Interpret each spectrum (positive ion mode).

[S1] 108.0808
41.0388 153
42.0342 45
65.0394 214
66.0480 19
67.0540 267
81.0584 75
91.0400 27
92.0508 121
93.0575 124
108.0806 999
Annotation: Ion formula probably C7H10N+. This spectrum alone may not be enough to confirm it.

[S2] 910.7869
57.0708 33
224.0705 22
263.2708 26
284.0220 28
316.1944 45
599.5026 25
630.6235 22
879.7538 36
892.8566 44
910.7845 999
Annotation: Ion formula probably C58H104NO6+.

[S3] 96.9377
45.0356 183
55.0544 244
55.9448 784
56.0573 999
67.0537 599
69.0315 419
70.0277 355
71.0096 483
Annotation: Unknown.

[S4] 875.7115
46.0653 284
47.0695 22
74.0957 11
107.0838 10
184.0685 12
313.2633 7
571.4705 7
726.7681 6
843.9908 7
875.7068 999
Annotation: Composition C55H96NaO6+; not identified further. Another ion of the same compound would help confirm this.

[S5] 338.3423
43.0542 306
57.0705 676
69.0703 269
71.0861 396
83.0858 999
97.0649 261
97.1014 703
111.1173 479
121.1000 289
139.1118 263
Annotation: Tentatively the lipid FA 22:1 amide (C22H43NO, [M+H]+).

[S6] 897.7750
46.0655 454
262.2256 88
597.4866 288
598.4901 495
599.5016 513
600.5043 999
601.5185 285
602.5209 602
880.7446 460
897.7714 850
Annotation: Composition C57H102NO6+; not identified further. What was isolated is the M+1 isotope of that ion.

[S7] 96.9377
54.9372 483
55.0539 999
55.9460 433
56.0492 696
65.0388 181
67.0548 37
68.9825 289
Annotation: Not annotated.

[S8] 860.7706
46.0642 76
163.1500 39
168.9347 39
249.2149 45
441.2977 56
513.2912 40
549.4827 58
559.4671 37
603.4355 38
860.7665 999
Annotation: Ion formula probably C54H102NO6+.

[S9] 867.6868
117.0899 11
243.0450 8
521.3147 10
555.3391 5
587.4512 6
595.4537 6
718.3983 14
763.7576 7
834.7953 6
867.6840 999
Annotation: Ion formula probably C53H96KO6+. Another ion of the same compound would help confirm this.

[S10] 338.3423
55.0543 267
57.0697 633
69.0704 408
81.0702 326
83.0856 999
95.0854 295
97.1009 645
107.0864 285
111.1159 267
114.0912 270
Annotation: Likely formula C22H43NO ([M+H]+, ion C22H44NO+). Likely class: Fatty Acyls.

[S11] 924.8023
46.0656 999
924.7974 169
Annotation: Ion formula probably C59H106NO6+.

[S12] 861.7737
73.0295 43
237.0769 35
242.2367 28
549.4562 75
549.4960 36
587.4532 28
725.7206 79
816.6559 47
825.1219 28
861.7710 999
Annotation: Ion formula probably C54H102NO6+. What was isolated is the M+1 isotope of that ion.

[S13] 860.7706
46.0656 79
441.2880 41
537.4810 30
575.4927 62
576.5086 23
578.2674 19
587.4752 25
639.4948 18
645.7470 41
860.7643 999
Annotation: Ion formula probably C54H102NO6+.

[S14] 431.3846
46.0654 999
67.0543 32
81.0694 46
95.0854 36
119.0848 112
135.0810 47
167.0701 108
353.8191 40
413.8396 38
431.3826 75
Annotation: Formula candidates: C24H51N2O4+ 0.44. Fragments with one fitting formula: 167.0701 C9H11O3+, 46.0654 C2H8N+.

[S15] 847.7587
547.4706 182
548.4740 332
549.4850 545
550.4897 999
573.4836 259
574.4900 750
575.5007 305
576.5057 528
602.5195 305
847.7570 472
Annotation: Composition C53H100NO6+; not identified further. What was isolated is the M+1 isotope of that ion.

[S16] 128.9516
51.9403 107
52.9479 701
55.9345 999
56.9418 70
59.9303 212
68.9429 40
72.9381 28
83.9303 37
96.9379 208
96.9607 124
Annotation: Likely inorganic or metal-containing ion.

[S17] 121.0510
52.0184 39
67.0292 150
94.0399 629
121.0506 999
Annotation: Likely Purine, c1ncc2nc[nH]c2n1 (C5H4N4, [M+H]+).
Chance of each structure for C5H4N4 [M+H]+: Purine, c1ncc2nc[nH]c2n1, p=0.86; something else, p=0.14

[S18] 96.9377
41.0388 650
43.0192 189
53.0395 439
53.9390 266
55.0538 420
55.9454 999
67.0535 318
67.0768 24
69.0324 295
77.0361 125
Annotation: Not annotated.

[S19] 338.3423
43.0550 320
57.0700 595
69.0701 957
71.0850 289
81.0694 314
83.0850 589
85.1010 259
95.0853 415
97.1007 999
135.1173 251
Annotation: Formula candidates: C22H44NO+ 0.83. Top candidate: [M+H]+ of C22H43NO. Fragments with one fitting formula: 97.1007 C7H13+, 95.0853 C7H11+, 85.1010 C6H13+, 83.0850 C6H11+, 81.0694 C6H9+, 71.0850 C5H11+, 69.0701 C5H9+, 57.0700 C4H9+.

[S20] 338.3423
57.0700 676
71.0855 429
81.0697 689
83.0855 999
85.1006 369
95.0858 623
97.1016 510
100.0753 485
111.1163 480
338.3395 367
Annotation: Tentatively the lipid FA 22:1 amide (C22H43NO, [M+H]+).

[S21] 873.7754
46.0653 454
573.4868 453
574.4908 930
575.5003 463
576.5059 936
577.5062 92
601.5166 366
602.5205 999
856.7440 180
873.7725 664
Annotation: Fragments with one fitting formula: 46.0653 C2H8N+.

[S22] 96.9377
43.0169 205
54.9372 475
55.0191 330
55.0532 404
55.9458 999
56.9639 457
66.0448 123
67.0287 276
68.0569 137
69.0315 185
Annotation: Likely inorganic or metal-containing ion.

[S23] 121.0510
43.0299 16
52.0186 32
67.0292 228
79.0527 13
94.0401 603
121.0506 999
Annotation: Likely Purine, c1ncc2nc[nH]c2n1 (C5H4N4, [M+H]+).
Chance of each structure for C5H4N4 [M+H]+: Purine, c1ncc2nc[nH]c2n1, p=0.86; something else, p=0.14

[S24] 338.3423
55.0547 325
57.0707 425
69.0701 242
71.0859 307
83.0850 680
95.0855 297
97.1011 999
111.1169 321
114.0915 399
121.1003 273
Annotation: Tentatively the lipid FA 22:1 amide (C22H43NO, [M+H]+).

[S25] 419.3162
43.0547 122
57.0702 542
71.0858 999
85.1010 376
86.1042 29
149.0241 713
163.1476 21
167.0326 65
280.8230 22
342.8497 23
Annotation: Ion formula probably C26H43O4+. This spectrum alone may not be enough to confirm it.

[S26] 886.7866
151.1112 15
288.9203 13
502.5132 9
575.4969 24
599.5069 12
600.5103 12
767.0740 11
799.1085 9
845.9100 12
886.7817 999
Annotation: Ion formula probably C56H104NO6+.

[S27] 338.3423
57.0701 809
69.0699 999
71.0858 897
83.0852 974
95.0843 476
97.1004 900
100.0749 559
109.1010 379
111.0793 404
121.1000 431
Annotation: Tentatively the lipid FA 22:1 amide (C22H43NO, [M+H]+).

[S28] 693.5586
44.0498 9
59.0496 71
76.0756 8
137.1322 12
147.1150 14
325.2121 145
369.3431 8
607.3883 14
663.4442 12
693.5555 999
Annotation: Fragments with one fitting formula: 137.1322 C10H17+, 76.0756 C3H10NO+, 44.0498 C2H6N+.

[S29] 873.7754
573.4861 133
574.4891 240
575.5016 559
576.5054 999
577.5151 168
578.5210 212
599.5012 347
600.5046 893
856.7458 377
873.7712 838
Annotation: Neutral losses: NH3 to 856.7458.

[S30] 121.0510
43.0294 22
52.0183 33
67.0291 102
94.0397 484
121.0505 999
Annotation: Likely Purine, c1ncc2nc[nH]c2n1 (C5H4N4, [M+H]+).
Chance of each structure for C5H4N4 [M+H]+: Purine, c1ncc2nc[nH]c2n1, p=0.86; something else, p=0.14

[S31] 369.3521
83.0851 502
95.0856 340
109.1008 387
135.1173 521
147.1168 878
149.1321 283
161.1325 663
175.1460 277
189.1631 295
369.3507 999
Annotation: Tentatively 5-beta-cholestan-3-beta,6-beta-diol, CC(C)CCCC(C)C1CCC2C3CC(O)C4CC(O)CCC4(C)C3CCC12C or a related isomer (C27H48O2, [M+H-2H2O]+). Likely class: Steroids and steroid derivatives.
Chance of each structure: Cholesterol, CC(C)CCCC(C)C1CCC2C3CC=C4CC(O)CCC4(C)C3CCC12C as [M+H-H2O]+, p=0.30; 5-beta-cholestan-3-beta,6-beta-diol, CC(C)CCCC(C)C1CCC2C3CC(O)C4CC(O)CCC4(C)C3CCC12C as [M+H-2H2O]+, p=0.05; something else, p=0.65

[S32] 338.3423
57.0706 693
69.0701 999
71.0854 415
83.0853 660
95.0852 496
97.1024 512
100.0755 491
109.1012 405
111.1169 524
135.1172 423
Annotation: Tentatively the lipid FA 22:1 amide (C22H43NO, [M+H]+).

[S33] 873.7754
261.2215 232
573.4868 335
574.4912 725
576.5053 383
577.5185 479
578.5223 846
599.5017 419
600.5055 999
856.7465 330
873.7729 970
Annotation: Neutral losses: NH3 to 856.7465.

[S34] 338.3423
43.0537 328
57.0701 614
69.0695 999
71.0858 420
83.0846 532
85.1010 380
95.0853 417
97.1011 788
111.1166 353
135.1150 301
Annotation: Formula candidates: C22H44NO+ 0.81. Top candidate: [M+H]+ of C22H43NO. Fragments with one fitting formula: 111.1166 C8H15+, 97.1011 C7H13+, 95.0853 C7H11+, 85.1010 C6H13+, 71.0858 C5H11+, 69.0695 C5H9+, 57.0701 C4H9+, 43.0537 C3H7+.

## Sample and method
Species: Homo sapiens
MS platform: 6545 Q-TOF LC/MS
Sample metadata: dose: 15 uL injection
Study: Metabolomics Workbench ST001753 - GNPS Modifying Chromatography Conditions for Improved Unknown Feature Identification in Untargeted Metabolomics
Tags: GNPS
MassIVE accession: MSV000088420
